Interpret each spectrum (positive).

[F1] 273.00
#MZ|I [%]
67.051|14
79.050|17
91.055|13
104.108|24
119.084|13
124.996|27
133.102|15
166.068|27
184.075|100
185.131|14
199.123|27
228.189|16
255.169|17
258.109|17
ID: Reads as inorganic or metal-containing ion. This scan alone may not settle the call. It comes off at 12.9 min.

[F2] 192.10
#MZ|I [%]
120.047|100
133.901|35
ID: Reads as inorganic or metal-containing ion. This scan alone may not settle the call. It comes off at 13.0 min.

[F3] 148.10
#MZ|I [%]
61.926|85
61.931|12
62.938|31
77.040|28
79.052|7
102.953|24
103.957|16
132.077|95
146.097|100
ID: Reads as inorganic or metal-containing ion. This scan alone may not settle the call. It comes off at 13.0 min.

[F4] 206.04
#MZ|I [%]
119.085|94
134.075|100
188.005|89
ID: Reads as siloxane background ion. This scan alone may not settle the call. It comes off at 13.0 min.

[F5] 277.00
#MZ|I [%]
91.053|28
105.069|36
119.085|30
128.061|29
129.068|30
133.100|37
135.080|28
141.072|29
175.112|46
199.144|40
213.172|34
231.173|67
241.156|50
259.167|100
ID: No confident match or formula. It comes off at 13.1 min.

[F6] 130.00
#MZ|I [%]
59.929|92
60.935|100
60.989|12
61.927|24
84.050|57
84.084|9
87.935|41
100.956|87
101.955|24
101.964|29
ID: Reads as inorganic or metal-containing ion. It comes off at 13.1 min.

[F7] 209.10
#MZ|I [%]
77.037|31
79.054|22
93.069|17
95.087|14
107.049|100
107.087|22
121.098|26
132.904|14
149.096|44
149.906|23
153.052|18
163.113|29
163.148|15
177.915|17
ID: Reads as inorganic or metal-containing ion. This scan alone may not settle the call. It comes off at 13.1 min.

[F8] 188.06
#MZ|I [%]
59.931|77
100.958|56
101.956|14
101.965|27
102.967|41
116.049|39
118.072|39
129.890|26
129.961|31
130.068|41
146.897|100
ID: Reads as inorganic or metal-containing ion. It comes off at 13.1 min.

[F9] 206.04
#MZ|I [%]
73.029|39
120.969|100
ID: Reads as siloxane background ion. This scan alone may not settle the call. It comes off at 13.1 min.

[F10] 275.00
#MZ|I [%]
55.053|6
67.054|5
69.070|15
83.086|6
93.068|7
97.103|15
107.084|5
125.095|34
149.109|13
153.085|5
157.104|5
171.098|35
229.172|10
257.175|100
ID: Low-mass fragments fit 69.070 C5H9+, 67.054 C5H7+. It comes off at 13.2 min.

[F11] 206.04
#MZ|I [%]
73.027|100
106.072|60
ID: Reads as siloxane background ion. This scan alone may not settle the call. It comes off at 13.2 min.

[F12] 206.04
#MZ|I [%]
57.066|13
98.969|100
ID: Reads as inorganic or metal-containing ion. It comes off at 13.2 min.

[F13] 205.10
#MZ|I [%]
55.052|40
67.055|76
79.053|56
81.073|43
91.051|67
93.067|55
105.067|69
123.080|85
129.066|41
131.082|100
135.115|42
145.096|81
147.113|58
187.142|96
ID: Low-mass fragments fit 129.066 C5H9N2O2+, 67.055 C5H7+. It comes off at 13.3 min.

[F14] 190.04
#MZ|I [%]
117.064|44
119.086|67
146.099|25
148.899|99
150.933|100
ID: Reads as inorganic or metal-containing ion. This scan alone may not settle the call. It comes off at 13.3 min.

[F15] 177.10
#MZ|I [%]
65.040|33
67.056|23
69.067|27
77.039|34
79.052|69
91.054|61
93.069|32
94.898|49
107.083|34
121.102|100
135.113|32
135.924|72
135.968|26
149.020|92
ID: Low-mass fragments fit 91.054 C7H7+. Commonly read as 91.054 (benzyl or tropylium), though other structures fit. It comes off at 13.3 min.

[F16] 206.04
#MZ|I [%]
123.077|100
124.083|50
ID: Reads as inorganic or metal-containing ion. This scan alone may not settle the call. It comes off at 13.3 min.

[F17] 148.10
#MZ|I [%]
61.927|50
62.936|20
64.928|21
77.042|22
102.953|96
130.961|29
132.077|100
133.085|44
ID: Reads as inorganic or metal-containing ion. This scan alone may not settle the call. It comes off at 13.4 min.

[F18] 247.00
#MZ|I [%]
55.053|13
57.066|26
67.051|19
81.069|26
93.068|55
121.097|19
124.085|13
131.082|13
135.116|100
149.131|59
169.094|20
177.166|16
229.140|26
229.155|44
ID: Reads as inorganic or metal-containing ion. This scan alone may not settle the call. It comes off at 13.4 min.

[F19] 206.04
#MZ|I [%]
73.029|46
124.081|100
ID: Reads as inorganic or metal-containing ion. This scan alone may not settle the call. It comes off at 13.4 min.

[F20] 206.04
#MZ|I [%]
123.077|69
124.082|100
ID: Reads as inorganic or metal-containing ion. This scan alone may not settle the call. It comes off at 13.5 min.

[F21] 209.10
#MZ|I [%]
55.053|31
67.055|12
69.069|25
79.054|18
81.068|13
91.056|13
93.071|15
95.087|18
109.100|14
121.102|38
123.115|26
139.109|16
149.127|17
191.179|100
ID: Reads as inorganic or metal-containing ion. This scan alone may not settle the call. It comes off at 13.5 min.

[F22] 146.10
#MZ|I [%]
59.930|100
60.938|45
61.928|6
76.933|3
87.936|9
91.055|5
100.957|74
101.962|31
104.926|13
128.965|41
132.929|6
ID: Reads as inorganic or metal-containing ion. It comes off at 13.6 min.

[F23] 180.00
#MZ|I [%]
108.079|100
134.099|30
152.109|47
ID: Reads as inorganic or metal-containing ion. This scan alone may not settle the call. It comes off at 13.6 min.

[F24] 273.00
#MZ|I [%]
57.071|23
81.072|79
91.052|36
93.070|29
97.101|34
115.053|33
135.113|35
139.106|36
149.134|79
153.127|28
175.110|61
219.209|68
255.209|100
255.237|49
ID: Reads as inorganic or metal-containing ion. This scan alone may not settle the call. It comes off at 13.6 min.

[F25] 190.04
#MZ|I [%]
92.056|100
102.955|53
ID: Reads as inorganic or metal-containing ion. This scan alone may not settle the call. It comes off at 13.6 min.

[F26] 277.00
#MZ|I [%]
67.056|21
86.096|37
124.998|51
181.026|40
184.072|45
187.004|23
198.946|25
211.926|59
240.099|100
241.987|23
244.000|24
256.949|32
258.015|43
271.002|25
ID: No confident match or formula. It comes off at 13.7 min.

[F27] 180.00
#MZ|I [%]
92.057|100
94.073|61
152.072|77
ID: Reads as inorganic or metal-containing ion. This scan alone may not settle the call. It comes off at 13.7 min.

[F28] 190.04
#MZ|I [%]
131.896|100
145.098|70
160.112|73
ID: Reads as inorganic or metal-containing ion. This scan alone may not settle the call. It comes off at 13.7 min.

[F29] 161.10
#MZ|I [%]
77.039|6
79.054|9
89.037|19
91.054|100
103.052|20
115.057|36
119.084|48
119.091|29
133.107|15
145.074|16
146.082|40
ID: Unassigned. It comes off at 13.7 min.

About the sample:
Sample origin: Mus musculus
MS platform: ABI Sciex 5600 TripleTOF
Preparation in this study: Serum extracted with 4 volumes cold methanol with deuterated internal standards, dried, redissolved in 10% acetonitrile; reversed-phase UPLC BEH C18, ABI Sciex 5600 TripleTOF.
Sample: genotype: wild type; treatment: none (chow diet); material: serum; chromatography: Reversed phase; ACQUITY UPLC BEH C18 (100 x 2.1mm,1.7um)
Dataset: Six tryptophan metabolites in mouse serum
